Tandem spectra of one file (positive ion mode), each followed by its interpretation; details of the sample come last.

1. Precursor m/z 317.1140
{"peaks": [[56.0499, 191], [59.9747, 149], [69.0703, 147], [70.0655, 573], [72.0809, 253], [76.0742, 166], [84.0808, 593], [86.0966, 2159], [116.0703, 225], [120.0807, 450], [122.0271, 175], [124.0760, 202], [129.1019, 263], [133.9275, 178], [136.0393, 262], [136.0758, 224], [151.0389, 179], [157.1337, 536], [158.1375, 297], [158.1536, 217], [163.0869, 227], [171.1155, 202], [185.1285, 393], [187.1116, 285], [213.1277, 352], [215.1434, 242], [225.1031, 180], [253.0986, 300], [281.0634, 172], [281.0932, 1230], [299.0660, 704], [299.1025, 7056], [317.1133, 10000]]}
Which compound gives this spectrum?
Neutral losses: 2 H2O to 281.0932. Ranked ion formulas (unconfirmed): C11H22N2NaO5S+ (score 0.52, explains 84%); C16H17N2O5+ (score 0.14, explains 80%). If right, neutral C11H22N2O5S, [M+Na]+. If C11H22N2NaO5S+: main product ions: 299.1025 C11H20N2NaO4S+, 253.0986 C10H18N2NaO2S+, 213.1277 C10H22NaOS+, 185.1285 C9H17N2O2+, 157.1337 C8H17N2O+, 120.0807 C8H10N+, 86.0966 C5H12N+, 84.0808 C5H10N+, 70.0655 C4H8N+. Eluted at 157 s.

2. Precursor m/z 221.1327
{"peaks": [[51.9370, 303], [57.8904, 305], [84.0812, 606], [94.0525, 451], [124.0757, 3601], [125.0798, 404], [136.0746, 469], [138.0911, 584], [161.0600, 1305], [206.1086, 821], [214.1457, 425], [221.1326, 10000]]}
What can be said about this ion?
Low-mass fragments fit 84.0812 C5H10N+. Commonly read as 84.0812 (lysine or pipecolate immonium), though other structures fit. Eluted at 157 s.

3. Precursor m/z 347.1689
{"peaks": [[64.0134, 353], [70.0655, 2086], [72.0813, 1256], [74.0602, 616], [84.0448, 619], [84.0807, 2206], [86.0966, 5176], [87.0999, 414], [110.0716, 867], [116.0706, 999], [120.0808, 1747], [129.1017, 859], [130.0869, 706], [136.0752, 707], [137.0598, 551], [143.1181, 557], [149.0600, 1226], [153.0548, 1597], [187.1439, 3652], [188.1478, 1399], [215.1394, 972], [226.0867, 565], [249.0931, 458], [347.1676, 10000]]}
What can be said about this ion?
Low-mass fragments fit 153.0548 C8H9O3+, 143.1181 C7H15N2O+, 130.0869 C6H12NO2+, 120.0808 C8H10N+, 116.0706 C5H10NO2+, 110.0716 C5H8N3+, 86.0966 C5H12N+, 84.0807 C5H10N+, 84.0448 C4H6NO+, 74.0602 C3H8NO+, 72.0813 C4H10N+, 70.0655 C4H8N+. Commonly read as 120.0808 (phenylalanine immonium), 110.0716 (histidine immonium), 86.0966 (leucine or isoleucine immonium), though other structures fit. Eluted at 150 s.

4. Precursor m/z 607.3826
{"peaks": [[63.0509, 276], [70.0654, 5308, "C4H8N+"], [72.0812, 940, "C4H10N+"], [86.0965, 880, "C5H12N+"], [101.0706, 440, "C4H9N2O+"], [110.0714, 494, "C5H8N3+"], [116.0707, 1335, "C5H10NO2+"], [120.0808, 556, "C8H10N+"], [169.1336, 3245, "C9H17N2O+"], [197.1284, 6279, "C10H17N2O2+"], [213.1234, 10000, "C10H17N2O3+"], [249.9457, 373], [251.9942, 380], [296.1981, 4236], [314.8322, 371], [318.0622, 356], [327.7099, 434], [367.2681, 1129, "C18H39O7+"], [395.2657, 1649, "C20H35N4O4+"], [410.2156, 441]]}
Which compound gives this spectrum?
[M+H]+ of C30H50N6O7; a weak lead is CC(C)C(NC(=O)C1CCCN1)C(=O)NC(C(=O)NC(C(=O)N1CCCC1C(=O)N1CCCC1C(=O)O)C(C)C)C(C)C or something close to it. Class: Polypeptides. Confidence 0.61. Eluted at 155 s.
Structure candidates for C30H50N6O7 [M+H]+, most likely first: CC(C)C(NC(=O)C1CCCN1)C(=O)NC(C(=O)NC(C(=O)N1CCCC1C(=O)N1CCCC1C(=O)O)C(C)C)C(C)C: 61%; not listed: 39%

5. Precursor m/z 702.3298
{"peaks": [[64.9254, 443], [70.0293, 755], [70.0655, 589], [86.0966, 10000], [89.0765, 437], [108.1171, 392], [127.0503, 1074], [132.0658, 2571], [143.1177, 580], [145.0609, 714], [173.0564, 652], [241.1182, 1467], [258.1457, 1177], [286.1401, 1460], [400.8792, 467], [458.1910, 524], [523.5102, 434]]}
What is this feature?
Low-mass fragments fit 145.0609 C5H9N2O3+, 143.1177 C7H15N2O+, 132.0658 C5H10NO3+, 127.0503 C5H7N2O2+, 86.0966 C5H12N+, 70.0655 C4H8N+, 70.0293 C3H4NO+. Commonly read as 86.0966 (leucine or isoleucine immonium), though other structures fit. Eluted at 150 s.

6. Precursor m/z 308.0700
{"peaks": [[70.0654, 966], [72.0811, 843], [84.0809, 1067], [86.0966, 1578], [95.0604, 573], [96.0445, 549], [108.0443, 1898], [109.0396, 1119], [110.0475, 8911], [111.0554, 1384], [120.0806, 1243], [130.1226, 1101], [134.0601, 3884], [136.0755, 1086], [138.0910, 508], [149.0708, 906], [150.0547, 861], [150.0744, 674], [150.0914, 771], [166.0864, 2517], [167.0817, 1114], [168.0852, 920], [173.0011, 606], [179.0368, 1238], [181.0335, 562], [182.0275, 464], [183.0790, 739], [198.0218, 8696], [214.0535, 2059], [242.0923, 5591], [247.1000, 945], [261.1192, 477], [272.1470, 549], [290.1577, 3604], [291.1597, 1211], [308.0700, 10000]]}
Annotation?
Ranked ion formulas (unconfirmed): C13H14N3O4S+ (score 0.76, explains 83%). If right, neutral C13H13N3O4S, [M+H]+. If C13H14N3O4S+: fragments: 242.0923 C13H12N3O2+, 214.0535 C9H12NO3S+, 198.0218 C8H8NO3S+, 182.0275 C8H8NO2S+, 173.0011 C5H5N2O3S+, 167.0817 C8H11N2O2+, 166.0864 C9H12NO2+, 150.0914 C9H12NO+, 150.0547 C8H8NO2+, 149.0708 C8H9N2O+, 136.0755 C8H10NO+, 134.0601 C8H8NO+, 120.0806 C8H10N+, 111.0554 C5H7N2O+, 109.0396 C5H5N2O+, 108.0443 C6H6NO+, 96.0445 C5H6NO+, 95.0604 C5H7N2+, 84.0809 C5H10N+, 70.0654 C4H8N+. Eluted at 158 s.

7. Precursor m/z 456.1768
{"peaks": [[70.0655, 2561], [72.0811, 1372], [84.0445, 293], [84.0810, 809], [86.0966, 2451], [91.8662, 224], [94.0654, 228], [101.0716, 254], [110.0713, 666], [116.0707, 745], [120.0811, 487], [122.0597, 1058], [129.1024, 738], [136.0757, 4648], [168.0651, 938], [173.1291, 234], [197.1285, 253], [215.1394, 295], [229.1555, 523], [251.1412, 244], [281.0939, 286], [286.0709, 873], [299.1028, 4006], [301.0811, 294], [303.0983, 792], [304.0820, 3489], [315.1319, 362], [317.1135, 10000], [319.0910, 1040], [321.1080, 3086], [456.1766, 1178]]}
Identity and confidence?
Low-mass fragments fit 136.0757 C8H10NO+, 129.1024 C6H13N2O+, 122.0597 C7H8NO+, 116.0707 C5H10NO2+, 110.0713 C5H8N3+, 86.0966 C5H12N+, 84.0810 C5H10N+, 72.0811 C4H10N+, 70.0655 C4H8N+. Commonly read as 136.0757 (tyrosine immonium), 86.0966 (leucine or isoleucine immonium), 70.0655 (proline immonium), though other structures fit. Ranked ion formulas (unconfirmed): C23H26N3O7+ (score 0.41, explains 96%). Eluted at 150 s.

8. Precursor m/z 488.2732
{"peaks": [[70.0655, 2500, "C4H8N+"], [72.0810, 2051, "C4H10N+"], [81.9577, 313], [84.0445, 886, "C4H6NO+"], [84.0809, 1510, "C5H10N+"], [85.0281, 449, "C4H5O2+"], [86.0965, 10000, "C5H12N+"], [91.8709, 381], [102.0550, 839, "C4H8NO2+"], [110.0712, 739, "C5H8N3+"], [116.0707, 920, "C5H10NO2+"], [120.0809, 1153, "C8H10N+"], [129.1024, 1014, "C6H13N2O+"], [132.1015, 515, "C6H14NO2+"], [136.0758, 1081, "C8H10NO+"], [143.1178, 1148, "C7H15N2O+"], [171.1135, 543, "C8H15N2O2+"], [173.0558, 953, "C6H9N2O4+"], [177.8701, 481], [187.0712, 585, "C7H11N2O4+"], [198.0864, 512, "C8H12N3O3+"], [200.1402, 386], [201.1232, 555, "C9H17N2O3+"], [213.1585, 371], [215.1389, 528, "C10H19N2O3+"], [226.0825, 504, "C9H12N3O4+"], [226.1143, 422, "C5H16N5O5+"], [244.0931, 2212, "C9H14N3O5+"], [286.1393, 540, "C12H20N3O5+"], [333.1051, 538, "C11H17N4O8+"], [366.0305, 418]]}
What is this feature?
Tentative composition C21H38N5O8+. The call may need more than this one scan. Confidence 0.57. Eluted at 155 s.

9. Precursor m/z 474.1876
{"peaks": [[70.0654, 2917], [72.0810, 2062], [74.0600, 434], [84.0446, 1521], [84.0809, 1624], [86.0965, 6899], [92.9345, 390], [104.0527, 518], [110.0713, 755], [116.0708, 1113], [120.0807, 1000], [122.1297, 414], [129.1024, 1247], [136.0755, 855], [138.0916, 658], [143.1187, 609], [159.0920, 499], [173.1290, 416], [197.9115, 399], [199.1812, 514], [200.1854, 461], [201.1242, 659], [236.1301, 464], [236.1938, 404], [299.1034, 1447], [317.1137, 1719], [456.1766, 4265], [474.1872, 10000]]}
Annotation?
Neutral losses: H2O to 456.1766. Low-mass fragments fit 173.1290 C8H17N2O2+, 159.0920 C10H11N2+, 138.0916 C8H12NO+, 136.0755 C8H10NO+, 129.1024 C6H13N2O+, 120.0807 C8H10N+, 116.0708 C5H10NO2+, 110.0713 C5H8N3+, 86.0965 C5H12N+, 84.0809 C5H10N+, 84.0446 C4H6NO+, 74.0600 C3H8NO+, 72.0810 C4H10N+, 70.0654 C4H8N+. Commonly read as 86.0965 (leucine or isoleucine immonium), 84.0809 (lysine or pipecolate immonium), 84.0446 (glutamate or glutamine fragment), though other structures fit. Ranked ion formulas (unconfirmed): C23H28N3O8+ (score 0.41, explains 93%). Eluted at 157 s.

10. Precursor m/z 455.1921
{"peaks": [[60.0449, 1226, "C2H6NO+"], [70.0655, 2896, "C4H8N+"], [72.0810, 1835, "C4H10N+"], [84.0444, 703, "C4H6NO+"], [84.0810, 2083, "C5H10N+"], [85.0396, 370], [86.0965, 4373, "C5H12N+"], [87.0552, 603, "C3H7N2O+"], [102.0549, 458, "C4H8NO2+"], [110.0713, 465, "C5H8N3+"], [115.0502, 6006, "C4H7N2O2+"], [116.0704, 831, "C5H10NO2+"], [120.0808, 1476, "C8H10N+"], [129.1022, 1301, "C6H13N2O+"], [130.0652, 1028, "C9H8N+"], [132.0807, 5996, "C9H10N+"], [136.0759, 1405, "C8H10NO+"], [144.0816, 385], [158.0848, 502], [159.0919, 1481, "C10H11N2+"], [160.0746, 439], [169.0759, 561, "C11H9N2+"], [170.0601, 709, "C11H8NO+"], [182.0809, 417, "C9H12NO3+"], [183.0921, 601, "C12H11N2+"], [187.0867, 7642, "C11H11N2O+"], [199.1440, 917, "C10H19N2O2+"], [201.1028, 544, "C12H13N2O+"], [208.1108, 368], [227.1393, 1186, "C11H19N2O3+"], [229.0963, 657, "C13H13N2O2+"], [231.1489, 377], [240.7568, 406], [246.1238, 10000, "C13H16N3O2+"], [274.1187, 6421, "C14H16N3O3+"], [415.9281, 405]]}
Annotation?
Likely NC(CO)C(=O)NC(Cc1c[nH]c2ccccc12)C(=O)NC(Cc1ccc(O)cc1)C(=O)O or a close isomer (C23H26N4O6, [M+H]+). Class: Polypeptides. Confidence 0.77. Eluted at 158 s.
Structure candidates for C23H26N4O6 [M+H]+, most likely first: NC(CO)C(=O)NC(Cc1c[nH]c2ccccc12)C(=O)NC(Cc1ccc(O)cc1)C(=O)O: 77%; not listed: 23%

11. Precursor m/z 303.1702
{"peaks": [[70.0654, 251], [72.0811, 214], [84.0809, 216], [86.0965, 754, "C5H12N+"], [110.0714, 316], [120.0807, 1177, "C8H10N+"], [121.0840, 464], [124.0757, 2435, "C7H10NO+"], [138.0914, 293], [180.1019, 10000, "C10H14NO2+"], [239.0002, 459], [257.0115, 403], [285.0870, 463], [303.1728, 407, "C17H23N2O3+ (precursor)"]]}
What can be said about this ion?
Tentative composition C17H23N2O3+. Confidence 0.53. Eluted at 153 s.

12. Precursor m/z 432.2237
{"peaks": [[55.0547, 315], [70.0655, 1576, "C4H8N+"], [72.0811, 10000, "C4H10N+"], [84.0447, 632, "C4H6NO+"], [84.0810, 953, "C5H10N+"], [86.0966, 2722, "C5H12N+"], [87.1002, 219], [88.0395, 242], [110.0713, 284], [116.0704, 419, "C5H10NO2+"], [117.1021, 3215, "C5H13N2O+"], [120.0809, 629, "C8H10N+"], [129.1022, 667, "C6H13N2O+"], [130.0649, 243], [130.0861, 222], [136.0753, 311], [159.0923, 270], [173.1281, 241], [188.0708, 628, "C11H10NO2+"], [194.0812, 847, "C10H12NO3+"], [205.0986, 331], [211.1076, 1527, "C10H15N2O3+"], [228.1346, 3882, "C10H18N3O3+"], [315.1451, 545, "C16H19N4O3+"], [316.1302, 315], [333.1571, 302], [333.9504, 200], [414.1606, 240]]}
What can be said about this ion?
Likely CC(C)C(N)C(=O)NC(CCC(N)=O)C(=O)NC(Cc1c[nH]c2ccccc12)C(=O)O or a close isomer (C21H29N5O5, [M+H]+). Class: Polypeptides. Confidence 0.71. Eluted at 152 s.
Structure candidates for C21H29N5O5 [M+H]+, most likely first: CC(C)C(N)C(=O)NC(CCC(N)=O)C(=O)NC(Cc1c[nH]c2ccccc12)C(=O)O: 71%; not listed: 29%

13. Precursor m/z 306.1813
{"peaks": [[69.0702, 85], [70.0653, 82], [72.0447, 140], [84.0808, 71], [86.0965, 535, "C5H12N+"], [109.0759, 128], [121.0762, 118], [128.1071, 414, "C7H14NO+"], [138.0913, 1215, "C8H12NO+"], [149.0709, 1273, "C8H9N2O+"], [163.0863, 114], [167.0815, 2052, "C8H11N2O2+"], [168.0893, 217], [169.0970, 487, "C8H13N2O2+"], [179.0370, 1965], [180.1019, 77], [181.0965, 640, "C9H13N2O2+"], [214.1092, 71], [215.1176, 118], [219.1129, 75], [229.1337, 158, "C14H17N2O+ loss of C2H7NO2"], [232.1208, 345], [233.1285, 180, "C13H17N2O2+ loss of C3H7NO"], [242.1046, 126], [243.1133, 294, "C14H15N2O2+ loss of C2H9NO"], [243.1490, 87], [246.1358, 153], [260.1157, 557, "C14H16N2O3+•"], [261.1234, 450, "C14H17N2O3+ loss of C2H7N"], [261.1598, 440, "C15H21N2O2+ loss of CH3NO"], [262.1678, 161], [271.1440, 513, "C16H19N2O2+ loss of H2O + NH3"], [288.1715, 198, "C16H22N3O2+ loss of H2O"], [289.1546, 3542, "C16H21N2O3+ loss of NH3"], [306.1811, 10000, "C16H24N3O3+ (precursor)"]]}
Annotation?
Tentative composition C16H24N3O3+. This scan alone may not settle the call. Confidence 0.81. Eluted at 159 s.

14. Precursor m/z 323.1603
{"peaks": [[69.0704, 480, "C5H9+"], [70.0656, 1155, "C4H8N+"], [72.0811, 751, "C4H10N+"], [74.0241, 332], [84.0807, 1528, "C5H10N+"], [86.0966, 3174, "C5H12N+"], [96.0445, 2534, "C5H6NO+"], [96.0811, 398], [120.0804, 719, "C8H10N+"], [124.0758, 3896, "C7H10NO+"], [130.0863, 625, "C6H12NO2+"], [132.1017, 668, "C6H14NO2+"], [136.0756, 1285, "C8H10NO+"], [164.0706, 10000, "C9H10NO2+"], [182.0813, 9297, "C9H12NO3+"], [190.0862, 439, "C11H12NO2+"], [197.8475, 401], [199.9427, 412], [272.8434, 388], [323.1569, 586, "C16H23N2O5+ (precursor)"]]}
What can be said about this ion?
Tentative composition C16H23N2O5+. This ion alone may not settle the call. Confidence 0.51. Eluted at 160 s.

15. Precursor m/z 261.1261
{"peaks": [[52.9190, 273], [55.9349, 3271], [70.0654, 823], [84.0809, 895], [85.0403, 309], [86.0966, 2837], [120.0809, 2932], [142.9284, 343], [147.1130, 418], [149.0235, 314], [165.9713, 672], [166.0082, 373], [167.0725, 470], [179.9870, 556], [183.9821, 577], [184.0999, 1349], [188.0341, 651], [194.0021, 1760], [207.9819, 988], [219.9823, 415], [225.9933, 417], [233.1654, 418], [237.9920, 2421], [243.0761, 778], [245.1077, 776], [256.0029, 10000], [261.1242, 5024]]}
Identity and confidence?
Probably not a sample metabolite as such: iron adduct ion, FeC10H25N2O2+. Confidence 0.67. Eluted at 151 s.

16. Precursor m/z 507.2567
{"peaks": [[70.0653, 266], [86.0965, 246], [155.0677, 172], [357.1672, 1565, "C19H26NaO5+"], [375.1779, 7812, "C19H28NaO6+"], [507.2565, 10000, "C25H40NaO9+ (precursor)"]]}
Identity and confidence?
Tentative composition C25H40NaO9+. Confidence 0.64. Eluted at 153 s.

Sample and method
Organism or sample type: Homo sapiens
Acquired on: Q Exactive
Sample metadata: material: feces; clinical group: rheumatoid arthritis; treatment: Rox diet; time: 14 days before diet
Title: Pilot Data - Human Rheumatoid arthritis
Keywords: blood serum, blood plasma, fecal, human, metabolomics
Accession: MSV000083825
